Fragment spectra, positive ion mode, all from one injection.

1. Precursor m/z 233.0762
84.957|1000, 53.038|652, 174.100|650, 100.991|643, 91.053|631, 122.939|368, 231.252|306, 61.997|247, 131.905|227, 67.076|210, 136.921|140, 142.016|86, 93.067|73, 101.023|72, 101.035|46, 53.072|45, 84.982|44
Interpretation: Small ions: 101.023 C4H5O3+, 91.053 C7H7+, 53.038 C4H5+. Commonly read as 91.053 (benzyl or tropylium), though other structures fit. Formula: undetermined. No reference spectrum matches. Retention time: 0.2 min.

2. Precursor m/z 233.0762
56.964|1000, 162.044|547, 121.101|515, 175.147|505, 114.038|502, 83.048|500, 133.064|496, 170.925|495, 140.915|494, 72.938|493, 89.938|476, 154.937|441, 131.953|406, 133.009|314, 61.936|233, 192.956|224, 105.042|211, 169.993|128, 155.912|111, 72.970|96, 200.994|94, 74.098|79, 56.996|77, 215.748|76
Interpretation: Best ion formula, uncertain: C11H14NaO4+. This scan alone may not settle the call. Some main peaks are unassigned, so the spectrum may be mixed. Retention time: 0.9 min.

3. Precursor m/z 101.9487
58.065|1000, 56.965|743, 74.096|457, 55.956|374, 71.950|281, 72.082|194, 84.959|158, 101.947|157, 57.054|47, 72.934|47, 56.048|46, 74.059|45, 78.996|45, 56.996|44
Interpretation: Probably not a sample metabolite as such: calcium adduct ion, CaNO3+. Confidence 0.53. Retention time: 2.3 min.

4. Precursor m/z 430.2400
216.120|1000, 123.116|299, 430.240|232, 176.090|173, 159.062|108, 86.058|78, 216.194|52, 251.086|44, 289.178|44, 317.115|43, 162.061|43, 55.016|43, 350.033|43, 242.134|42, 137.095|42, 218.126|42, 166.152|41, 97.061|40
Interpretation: [M+H]+ of C21H35NO8; best candidate, uncertain: COC(=O)CCC(=O)OCCN1C(C)(C)CC(OC(=O)CCC(=O)OC)CC1(C)C. This scan alone may not settle the call. Confidence 0.70. Retention time: 22.4 min.
Chance of each structure for C21H35NO8 [M+H]+: COC(=O)CCC(=O)OCCN1C(C)(C)CC(OC(=O)CCC(=O)OC)CC1(C)C (70%); not listed (30%)
Peaks: 430.240 precursor; 289.178 C18H25O3+; 216.194 C12H26NO2+; 216.120 C10H18NO4+; 176.090 C7H14NO4+; 137.095 C9H13O+; 123.116 C9H15+

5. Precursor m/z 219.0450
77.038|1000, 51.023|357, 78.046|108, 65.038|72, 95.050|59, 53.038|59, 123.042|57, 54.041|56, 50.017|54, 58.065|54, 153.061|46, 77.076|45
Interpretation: [M+H]+ of C12H10O2S, probably Diphenylsulfone, O=S(=O)(c1ccccc1)c1ccccc1. Likely class: Benzene and substituted derivatives. Confidence 0.87. Retention time: 26.5 min.
Chance of each structure for C12H10O2S [M+H]+: Diphenylsulfone, O=S(=O)(c1ccccc1)c1ccccc1 (87%); not listed (13%)
Peaks: 123.042 C7H7O2+ (C5H4S lost); 78.046 C6H6+•; 77.038 C6H5+ phenyl; 65.038 C5H5+; 53.038 C4H5+; 51.023 C4H3+

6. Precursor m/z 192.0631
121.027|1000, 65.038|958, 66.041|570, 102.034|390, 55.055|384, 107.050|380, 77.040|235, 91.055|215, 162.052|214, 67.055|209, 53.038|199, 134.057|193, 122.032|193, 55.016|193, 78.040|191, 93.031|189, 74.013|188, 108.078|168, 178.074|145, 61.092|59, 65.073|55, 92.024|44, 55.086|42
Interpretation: Best ion formula, uncertain: C10H10NO3+. This spectrum alone may not be enough to confirm it. Retention time: 30.3 min.

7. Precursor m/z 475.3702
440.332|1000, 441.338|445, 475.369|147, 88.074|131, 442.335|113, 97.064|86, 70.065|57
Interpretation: Precursor loses H2O + NH3 to 440.332. Small ions: 88.074 C4H10NO+, 70.065 C4H8N+. Formula: undetermined. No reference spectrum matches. Retention time: 31.6 min.

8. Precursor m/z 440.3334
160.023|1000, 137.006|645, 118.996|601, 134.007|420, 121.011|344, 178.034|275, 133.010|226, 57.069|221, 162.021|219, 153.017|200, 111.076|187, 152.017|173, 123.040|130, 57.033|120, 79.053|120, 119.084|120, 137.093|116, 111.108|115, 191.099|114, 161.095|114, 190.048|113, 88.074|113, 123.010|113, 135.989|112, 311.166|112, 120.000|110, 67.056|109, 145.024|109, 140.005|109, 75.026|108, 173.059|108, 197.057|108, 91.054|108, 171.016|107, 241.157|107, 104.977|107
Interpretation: Best ion formula, uncertain: C25H46NO5+. Retention time: 31.7 min.

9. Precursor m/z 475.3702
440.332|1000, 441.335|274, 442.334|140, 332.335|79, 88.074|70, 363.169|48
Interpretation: Precursor loses H2O + NH3 to 440.332. Small ions: 88.074 C4H10NO+. Candidate ion formulas, none certain: C25H51N2O6+ (score 0.13, explains 47%). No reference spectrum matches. Retention time: 32.3 min.

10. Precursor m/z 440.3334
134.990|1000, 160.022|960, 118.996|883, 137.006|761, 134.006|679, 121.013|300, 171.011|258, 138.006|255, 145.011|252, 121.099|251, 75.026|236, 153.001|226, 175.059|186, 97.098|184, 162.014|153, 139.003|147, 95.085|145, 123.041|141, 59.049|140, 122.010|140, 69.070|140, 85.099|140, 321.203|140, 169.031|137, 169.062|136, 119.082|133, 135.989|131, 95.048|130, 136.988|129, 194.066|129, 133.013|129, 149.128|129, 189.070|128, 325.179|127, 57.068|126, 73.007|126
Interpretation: Small ions: 95.085 C7H11+, 69.070 C5H9+, 59.049 C3H7O+, 57.068 C4H9+. Formula: undetermined. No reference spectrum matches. Retention time: 32.8 min.

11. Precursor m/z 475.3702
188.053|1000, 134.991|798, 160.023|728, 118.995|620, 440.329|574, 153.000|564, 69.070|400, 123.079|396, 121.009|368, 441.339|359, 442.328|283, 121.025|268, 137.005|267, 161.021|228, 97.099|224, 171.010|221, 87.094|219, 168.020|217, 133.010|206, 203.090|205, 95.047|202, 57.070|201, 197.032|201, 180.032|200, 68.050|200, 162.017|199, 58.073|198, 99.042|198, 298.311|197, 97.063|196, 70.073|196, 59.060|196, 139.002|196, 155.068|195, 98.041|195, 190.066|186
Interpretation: Small ions: 97.099 C7H13+, 69.070 C5H9+, 68.050 C4H6N+, 59.060 C2H7N2+, 57.070 C4H9+. Formula: undetermined. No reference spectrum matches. Retention time: 33.1 min.

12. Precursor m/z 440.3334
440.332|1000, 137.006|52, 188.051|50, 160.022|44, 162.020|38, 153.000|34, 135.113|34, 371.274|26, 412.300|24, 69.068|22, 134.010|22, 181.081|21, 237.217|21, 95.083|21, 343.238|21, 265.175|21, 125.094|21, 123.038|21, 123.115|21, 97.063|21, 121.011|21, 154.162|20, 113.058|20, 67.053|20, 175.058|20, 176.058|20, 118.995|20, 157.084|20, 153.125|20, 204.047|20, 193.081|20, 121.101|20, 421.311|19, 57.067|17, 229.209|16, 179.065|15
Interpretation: Best ion formula, uncertain: C25H46NO5+. This scan alone may not settle the call. Retention time: 33.7 min.

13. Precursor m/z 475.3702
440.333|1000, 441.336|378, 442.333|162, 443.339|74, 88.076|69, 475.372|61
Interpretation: Precursor loses H2O + NH3 to 440.333. Small ions: 88.076 C4H10NO+. Formula: undetermined. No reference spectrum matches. Retention time: 33.9 min.

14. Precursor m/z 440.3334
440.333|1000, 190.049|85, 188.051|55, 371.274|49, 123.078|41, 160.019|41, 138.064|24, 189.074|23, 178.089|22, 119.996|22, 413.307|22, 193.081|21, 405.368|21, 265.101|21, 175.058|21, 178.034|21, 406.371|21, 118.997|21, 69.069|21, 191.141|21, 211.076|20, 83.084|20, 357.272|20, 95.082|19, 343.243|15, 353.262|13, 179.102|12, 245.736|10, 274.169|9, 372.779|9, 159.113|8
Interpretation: Best ion formula, uncertain: C25H46NO5+. Retention time: 34.8 min.

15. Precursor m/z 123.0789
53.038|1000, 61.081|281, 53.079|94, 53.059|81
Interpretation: Best ion formula, uncertain: C8H11O+. This scan alone may not settle the call. Confidence 0.73. Retention time: 35.1 min.
Peaks: 53.038 C4H5+ (C4H6O lost)

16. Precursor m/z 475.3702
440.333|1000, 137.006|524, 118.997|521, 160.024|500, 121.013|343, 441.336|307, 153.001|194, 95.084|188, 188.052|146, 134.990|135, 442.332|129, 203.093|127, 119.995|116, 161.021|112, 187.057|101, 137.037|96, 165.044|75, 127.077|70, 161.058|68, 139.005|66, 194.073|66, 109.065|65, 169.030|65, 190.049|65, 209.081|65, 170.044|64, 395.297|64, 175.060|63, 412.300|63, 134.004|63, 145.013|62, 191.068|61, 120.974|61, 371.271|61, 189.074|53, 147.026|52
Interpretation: Precursor loses H2O + NH3 to 440.333. Small ions: 95.084 C7H11+. Formula: undetermined. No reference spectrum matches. Retention time: 35.5 min.

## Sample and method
Mass spectrometer: 6520 Quadrupole Time-of-Flight LC/MS
Study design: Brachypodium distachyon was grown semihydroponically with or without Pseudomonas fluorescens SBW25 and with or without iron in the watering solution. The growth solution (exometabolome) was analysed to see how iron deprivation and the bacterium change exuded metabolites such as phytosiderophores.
Run type: blank
Title: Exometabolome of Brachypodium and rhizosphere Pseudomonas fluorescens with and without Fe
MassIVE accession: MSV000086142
